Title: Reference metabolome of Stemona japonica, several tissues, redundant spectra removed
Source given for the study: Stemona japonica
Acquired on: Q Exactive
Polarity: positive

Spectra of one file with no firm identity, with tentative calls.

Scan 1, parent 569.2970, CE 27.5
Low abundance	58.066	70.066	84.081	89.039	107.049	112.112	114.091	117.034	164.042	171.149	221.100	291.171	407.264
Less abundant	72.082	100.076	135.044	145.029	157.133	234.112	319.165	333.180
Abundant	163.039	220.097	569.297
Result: Small ions: 157.133 C8H17N2O+, 100.076 C5H10NO+. Ranked ion formulas (unconfirmed): C30H41N4O7+ 0.15.

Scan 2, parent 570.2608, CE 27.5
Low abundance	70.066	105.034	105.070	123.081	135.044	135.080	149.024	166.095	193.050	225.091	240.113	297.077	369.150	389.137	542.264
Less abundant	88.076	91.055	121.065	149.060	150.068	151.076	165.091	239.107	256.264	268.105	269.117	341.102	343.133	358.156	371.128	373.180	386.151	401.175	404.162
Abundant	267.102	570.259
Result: Small ions: 151.076 C9H11O2+, 121.065 C8H9O+, 105.070 C8H9+, 91.055 C7H7+, 88.076 C4H10NO+. Often a marker: 91.055 (benzyl or tropylium); isomers are possible.

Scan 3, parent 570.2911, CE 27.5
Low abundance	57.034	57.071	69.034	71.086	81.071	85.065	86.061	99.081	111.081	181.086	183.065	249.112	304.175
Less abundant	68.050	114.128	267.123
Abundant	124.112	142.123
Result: Ranked ion formulas (unconfirmed): C28H44NO11+ 0.78. Under C28H44NO11+: assigned ions: 267.123 C14H19O5+, 71.086 C5H11+.

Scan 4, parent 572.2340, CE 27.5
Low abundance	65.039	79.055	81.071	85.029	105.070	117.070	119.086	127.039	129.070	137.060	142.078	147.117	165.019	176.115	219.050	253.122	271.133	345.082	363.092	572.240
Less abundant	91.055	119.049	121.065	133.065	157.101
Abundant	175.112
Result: Fragments: 175.112 C12H15O+, 133.065 C9H9O+. Ion formula probably C26H38NO13+. Estimated probability 0.51.

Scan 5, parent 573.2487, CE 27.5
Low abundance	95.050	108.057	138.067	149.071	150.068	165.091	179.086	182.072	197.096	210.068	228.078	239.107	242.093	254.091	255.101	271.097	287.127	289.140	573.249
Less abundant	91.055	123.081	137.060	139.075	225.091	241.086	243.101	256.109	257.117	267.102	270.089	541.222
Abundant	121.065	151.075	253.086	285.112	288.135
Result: Ion formula probably C34H37O8+. Estimated probability 0.79.

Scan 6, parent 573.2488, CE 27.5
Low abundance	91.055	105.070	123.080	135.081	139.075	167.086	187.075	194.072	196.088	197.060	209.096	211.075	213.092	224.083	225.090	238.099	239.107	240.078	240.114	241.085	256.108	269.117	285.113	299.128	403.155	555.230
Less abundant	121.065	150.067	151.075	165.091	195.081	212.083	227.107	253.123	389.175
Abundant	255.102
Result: Fragment formulas: 389.175 C25H25O4+, 255.102 C16H15O3+, 253.123 C17H17O2+, 227.107 C15H15O2+, 151.075 C9H11O2+, 121.065 C8H9O+. Ion formula probably C34H37O8+. Estimated probability 0.57.

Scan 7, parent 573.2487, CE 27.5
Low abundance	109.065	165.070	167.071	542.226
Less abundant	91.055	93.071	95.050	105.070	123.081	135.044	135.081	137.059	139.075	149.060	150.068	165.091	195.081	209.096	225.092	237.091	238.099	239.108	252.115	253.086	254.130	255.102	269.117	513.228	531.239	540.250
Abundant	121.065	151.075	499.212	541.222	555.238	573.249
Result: Precursor loses H2O to 555.238, CH4O to 541.222. Ion formula probably C34H37O8+. Estimated probability 0.60.

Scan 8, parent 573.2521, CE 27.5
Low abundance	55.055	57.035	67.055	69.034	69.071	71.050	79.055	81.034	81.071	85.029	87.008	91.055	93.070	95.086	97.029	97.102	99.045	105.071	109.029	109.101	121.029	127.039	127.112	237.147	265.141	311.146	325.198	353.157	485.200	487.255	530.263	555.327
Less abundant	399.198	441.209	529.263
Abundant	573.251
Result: Precursor loses CO2 to 529.263, C5H8O4 to 441.209. Peaks explained: 529.263 C24H42NaO11+, 441.209 C20H34NaO9+, 399.198 C18H32NaO8+, 109.101 C8H13+. C25H42NaO13+; most likely C25H42O13 as [M+Na]+. No structure assigned. Estimated probability 0.86.

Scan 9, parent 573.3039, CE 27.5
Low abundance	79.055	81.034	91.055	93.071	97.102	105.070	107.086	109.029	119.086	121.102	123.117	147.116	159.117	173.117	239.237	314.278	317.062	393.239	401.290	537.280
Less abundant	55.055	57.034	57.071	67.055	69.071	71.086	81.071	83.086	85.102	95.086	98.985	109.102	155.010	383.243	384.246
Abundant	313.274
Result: Likely the lipid LPI 16:0 (C25H49O12P, [M+H]+). Estimated probability 0.77.

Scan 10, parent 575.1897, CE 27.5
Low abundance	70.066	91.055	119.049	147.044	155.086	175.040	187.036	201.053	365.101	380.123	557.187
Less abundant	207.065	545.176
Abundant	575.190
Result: Small ions: 155.086 C12H11+, 91.055 C7H7+. Often a marker: 91.055 (benzyl or tropylium); isomers are possible.

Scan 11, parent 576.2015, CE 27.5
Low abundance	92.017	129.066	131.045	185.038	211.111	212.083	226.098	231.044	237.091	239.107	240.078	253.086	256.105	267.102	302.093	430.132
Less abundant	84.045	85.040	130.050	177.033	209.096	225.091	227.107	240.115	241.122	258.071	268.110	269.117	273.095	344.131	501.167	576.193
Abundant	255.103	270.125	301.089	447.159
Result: Precursor loses C5H7NO3 to 447.159. Small ions: 130.050 C5H8NO3+, 85.040 C3H5N2O+.

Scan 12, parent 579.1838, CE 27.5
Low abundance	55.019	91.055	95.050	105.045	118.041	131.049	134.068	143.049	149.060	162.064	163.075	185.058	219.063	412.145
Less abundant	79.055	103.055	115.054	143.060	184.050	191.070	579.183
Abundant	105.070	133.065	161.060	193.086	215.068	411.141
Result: Small ions: 143.060 C9H7N2+, 115.054 C9H7+, 105.070 C8H9+, 103.055 C8H7+. Ranked ion formulas (unconfirmed): C27H27N6O9+ 0.09.

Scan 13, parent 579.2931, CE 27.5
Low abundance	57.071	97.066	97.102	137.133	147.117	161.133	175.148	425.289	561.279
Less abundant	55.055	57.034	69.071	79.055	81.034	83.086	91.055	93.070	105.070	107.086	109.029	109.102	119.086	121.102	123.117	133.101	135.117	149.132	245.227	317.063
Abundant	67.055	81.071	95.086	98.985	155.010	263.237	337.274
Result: Ion formula probably C27H48O11P+. Estimated probability 0.81.

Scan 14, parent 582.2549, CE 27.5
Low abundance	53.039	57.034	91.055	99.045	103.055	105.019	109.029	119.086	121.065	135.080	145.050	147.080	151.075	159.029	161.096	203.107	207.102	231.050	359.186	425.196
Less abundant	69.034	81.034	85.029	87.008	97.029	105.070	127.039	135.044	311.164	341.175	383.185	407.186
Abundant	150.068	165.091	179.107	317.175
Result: Small ions: 165.091 C10H13O2+, 127.039 C6H7O3+, 105.070 C8H9+, 87.008 C3H3O3+. Ranked ion formulas (unconfirmed): C28H40NO12+ 0.80.

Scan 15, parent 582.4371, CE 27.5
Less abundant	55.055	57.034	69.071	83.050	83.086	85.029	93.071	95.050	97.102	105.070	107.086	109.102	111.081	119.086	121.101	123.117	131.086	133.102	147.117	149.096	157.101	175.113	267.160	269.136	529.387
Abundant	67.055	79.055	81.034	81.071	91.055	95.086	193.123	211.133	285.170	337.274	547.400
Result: Precursor loses H2O + NH3 to 547.400. Ion formula probably C33H60NO7+.

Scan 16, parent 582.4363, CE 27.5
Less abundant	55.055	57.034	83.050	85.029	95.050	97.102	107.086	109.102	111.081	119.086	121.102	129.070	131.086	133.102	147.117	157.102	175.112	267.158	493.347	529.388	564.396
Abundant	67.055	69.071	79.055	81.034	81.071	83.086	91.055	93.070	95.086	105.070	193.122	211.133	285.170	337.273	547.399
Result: Precursor loses H2O + NH3 to 547.399. Ion formula probably C33H60NO7+.
